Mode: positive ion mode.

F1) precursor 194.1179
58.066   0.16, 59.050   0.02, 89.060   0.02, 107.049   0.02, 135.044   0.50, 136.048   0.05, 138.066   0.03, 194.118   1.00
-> Ion C11H16NO2+, likely [M+H]+ of C11H15NO2; structure open. (p = 0.86). It comes off at 2.8 min.
Possible structures for C11H15NO2 [M+H]+ (probability): Butyl 4-aminobenzoate, CCCCOC(=O)c1ccc(N)cc1: 0.26; pentyl pyridine-4-carboxylate, CCCCCOC(=O)c1ccncc1: 0.04; something else: 0.70
Assigned peaks: 58.066 C3H8N+ (C8H8O2 lost); 59.050 C3H7O+ (C8H9NO lost); 135.044 C8H7O2+ (C3H9N lost); 194.118 C11H16NO2+ precursor

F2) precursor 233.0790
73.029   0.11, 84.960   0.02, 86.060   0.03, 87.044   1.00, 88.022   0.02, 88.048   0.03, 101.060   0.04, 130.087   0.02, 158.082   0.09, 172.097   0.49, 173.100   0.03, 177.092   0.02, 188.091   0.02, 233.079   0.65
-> Ion formula probably C11H14NaO4+. A better scan would help confirm this. (p = 0.87). It comes off at 2.8 min.
Assigned peaks: 73.029 C3H5O2+ (C8H9NaO2 lost); 87.044 C4H7O2+ (C7H7NaO2 lost); 233.079 C11H14NaO4+ precursor

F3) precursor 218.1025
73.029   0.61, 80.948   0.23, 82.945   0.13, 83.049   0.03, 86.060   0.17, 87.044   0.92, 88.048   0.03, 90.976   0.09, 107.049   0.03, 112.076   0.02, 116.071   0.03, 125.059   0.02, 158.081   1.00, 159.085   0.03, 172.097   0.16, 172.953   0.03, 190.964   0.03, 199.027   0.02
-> Ion C9H16NO5+, likely [M+H]+ of C9H15NO5; structure open. (p = 0.82). It comes off at 2.8 min.
Assigned peaks: 73.029 C3H5O2+ (C6H11NO3 lost); 86.060 C4H8NO+ (C5H8O4 lost); 87.044 C4H7O2+ (C5H9NO3 lost); 158.081 C7H12NO3+ (C2H4O2 lost); 172.097 C8H14NO3+ (CH2O2 lost)

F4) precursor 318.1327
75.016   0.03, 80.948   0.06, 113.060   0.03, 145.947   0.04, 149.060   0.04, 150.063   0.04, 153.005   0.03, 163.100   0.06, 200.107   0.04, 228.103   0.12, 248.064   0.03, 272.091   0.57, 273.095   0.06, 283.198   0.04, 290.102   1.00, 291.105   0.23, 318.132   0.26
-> Ion C17H20NO5+, likely [M+H]+ of C17H19NO5; structure open. (p = 0.87). It comes off at 2.8 min.
Assigned peaks: 228.103 C14H14NO2+ (C3H6O3 lost); 272.091 C15H14NO4+ (C2H6O lost); 290.102 C15H16NO5+ (C2H4 lost); 318.132 C17H20NO5+ precursor

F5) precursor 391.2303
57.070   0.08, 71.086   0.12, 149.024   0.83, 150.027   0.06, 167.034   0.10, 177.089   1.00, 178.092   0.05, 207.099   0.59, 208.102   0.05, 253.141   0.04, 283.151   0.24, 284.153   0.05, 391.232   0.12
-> [M+H]+ of C15H30N6O6, probably Hexa(methoxymethyl)melamine, COCN(COC)c1nc(N(COC)COC)nc(N(COC)COC)n1. (p = 0.78). It comes off at 2.8 min.
Possible structures for C15H30N6O6 [M+H]+ (probability): Hexa(methoxymethyl)melamine, COCN(COC)c1nc(N(COC)COC)nc(N(COC)COC)n1: 0.78; something else: 0.22
Assigned peaks: 57.070 C4H9+; 71.086 C5H11+; 149.024 C8H5O3+; 253.141 C9H21N2O6+ (C6H10N4 lost); 391.232 C15H31N6O6+ precursor

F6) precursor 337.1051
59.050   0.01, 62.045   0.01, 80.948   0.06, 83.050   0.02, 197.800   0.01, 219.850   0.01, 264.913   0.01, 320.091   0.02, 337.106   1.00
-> Ion formula probably C18H18NaO5+. A better scan would help confirm this. It comes off at 2.7 min.

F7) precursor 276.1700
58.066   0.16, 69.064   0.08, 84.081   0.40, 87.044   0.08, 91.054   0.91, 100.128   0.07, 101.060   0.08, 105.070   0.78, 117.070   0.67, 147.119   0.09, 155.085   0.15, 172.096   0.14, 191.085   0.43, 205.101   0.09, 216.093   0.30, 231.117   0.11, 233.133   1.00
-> By mass alone: 87.044 C4H7O2+, 84.081 C5H10N+, 58.066 C3H8N+. Often a marker: 84.081 (lysine or pipecolate immonium); isomers are possible. It comes off at 2.9 min.

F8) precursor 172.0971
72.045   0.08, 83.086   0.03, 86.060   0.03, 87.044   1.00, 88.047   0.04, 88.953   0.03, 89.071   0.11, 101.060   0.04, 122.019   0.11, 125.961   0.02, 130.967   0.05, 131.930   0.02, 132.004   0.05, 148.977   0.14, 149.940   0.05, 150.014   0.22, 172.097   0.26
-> Ion formula probably C8H14NO3+. (p = 0.72). It comes off at 2.8 min.
Assigned peaks: 72.045 C3H6NO+ (C5H8O2 lost); 87.044 C4H7O2+ (C4H7NO lost); 172.097 C8H14NO3+ precursor

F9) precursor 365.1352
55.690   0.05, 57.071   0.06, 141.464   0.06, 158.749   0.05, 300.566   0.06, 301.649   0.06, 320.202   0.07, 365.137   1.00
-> Ion formula probably C20H22NaO5+. A better scan would help confirm this. It comes off at 2.7 min.

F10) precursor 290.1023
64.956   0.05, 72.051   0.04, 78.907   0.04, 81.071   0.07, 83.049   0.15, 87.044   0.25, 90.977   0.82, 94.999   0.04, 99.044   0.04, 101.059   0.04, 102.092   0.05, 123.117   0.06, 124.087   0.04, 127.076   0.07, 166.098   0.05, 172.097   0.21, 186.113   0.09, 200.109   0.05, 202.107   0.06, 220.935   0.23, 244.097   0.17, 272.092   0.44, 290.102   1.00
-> Ion formula probably C15H16NO5+. It comes off at 2.8 min.

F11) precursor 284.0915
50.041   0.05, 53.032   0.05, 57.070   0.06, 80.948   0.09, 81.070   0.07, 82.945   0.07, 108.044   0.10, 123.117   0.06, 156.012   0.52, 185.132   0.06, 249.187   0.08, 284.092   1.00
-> By mass alone: 81.070 C6H9+, 57.070 C4H9+. It comes off at 2.7 min.

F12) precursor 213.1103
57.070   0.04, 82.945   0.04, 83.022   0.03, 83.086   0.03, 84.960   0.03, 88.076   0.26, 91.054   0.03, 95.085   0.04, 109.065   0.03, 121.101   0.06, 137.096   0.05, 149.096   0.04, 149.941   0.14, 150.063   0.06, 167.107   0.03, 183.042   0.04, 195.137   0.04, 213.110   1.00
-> Ion formula probably C11H17O4+. A better scan would help confirm this. It comes off at 2.8 min.

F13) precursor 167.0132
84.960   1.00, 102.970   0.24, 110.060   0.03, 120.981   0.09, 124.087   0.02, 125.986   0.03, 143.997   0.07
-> Reads as inorganic or metal-containing ion. (p = 0.80). It comes off at 2.7 min.

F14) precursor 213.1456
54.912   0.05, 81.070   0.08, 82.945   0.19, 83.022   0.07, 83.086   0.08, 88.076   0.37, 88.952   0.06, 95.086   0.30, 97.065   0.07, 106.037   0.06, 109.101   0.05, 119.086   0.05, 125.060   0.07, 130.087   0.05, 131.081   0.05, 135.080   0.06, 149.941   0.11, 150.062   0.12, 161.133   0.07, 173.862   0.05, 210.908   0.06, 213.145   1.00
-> Ion formula C10H22NaO3+; adduct and structure open. This ion alone may not settle the call. It comes off at 2.8 min.

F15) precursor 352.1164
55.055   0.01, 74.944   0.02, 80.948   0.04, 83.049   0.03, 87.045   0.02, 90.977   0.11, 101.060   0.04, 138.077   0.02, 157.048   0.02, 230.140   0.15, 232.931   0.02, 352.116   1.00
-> Ion formula C18H19NNaO5+; adduct and structure open. This ion alone may not settle the call. It comes off at 2.7 min.

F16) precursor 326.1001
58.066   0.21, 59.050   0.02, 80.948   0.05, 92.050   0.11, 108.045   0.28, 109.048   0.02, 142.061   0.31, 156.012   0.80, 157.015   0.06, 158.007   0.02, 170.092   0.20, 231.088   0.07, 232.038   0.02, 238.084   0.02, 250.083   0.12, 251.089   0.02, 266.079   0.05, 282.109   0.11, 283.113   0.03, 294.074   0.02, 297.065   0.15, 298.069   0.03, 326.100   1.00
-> Ion formula C16H17NNaO5+; adduct and structure open. This ion alone may not settle the call. It comes off at 2.7 min.

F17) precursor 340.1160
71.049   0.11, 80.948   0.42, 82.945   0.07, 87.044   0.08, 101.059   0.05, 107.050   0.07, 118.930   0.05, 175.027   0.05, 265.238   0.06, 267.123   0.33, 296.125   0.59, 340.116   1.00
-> Ion formula probably C17H19NNaO5+. This ion alone may not settle the call. It comes off at 2.8 min.

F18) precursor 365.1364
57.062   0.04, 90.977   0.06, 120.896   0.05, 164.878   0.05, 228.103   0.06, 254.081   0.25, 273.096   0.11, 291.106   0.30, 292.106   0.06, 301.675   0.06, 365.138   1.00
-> Ion formula probably C20H22NaO5+. A better scan would help confirm this. It comes off at 2.8 min.

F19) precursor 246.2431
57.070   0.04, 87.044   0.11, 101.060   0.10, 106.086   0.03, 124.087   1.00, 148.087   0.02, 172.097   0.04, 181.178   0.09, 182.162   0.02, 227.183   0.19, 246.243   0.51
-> Ion formula C14H32NO2+; adduct and structure open. It comes off at 2.9 min.

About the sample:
Organism or sample type: Homo sapiens
Acquired on: Q Exactive
Study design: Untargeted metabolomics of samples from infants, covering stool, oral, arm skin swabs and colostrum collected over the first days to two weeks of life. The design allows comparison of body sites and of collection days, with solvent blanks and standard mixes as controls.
Sample: extract: ethanol-water (9:1); method: C18 reverse phase, positive ESI, Q Exactive; run type: standard
Accession: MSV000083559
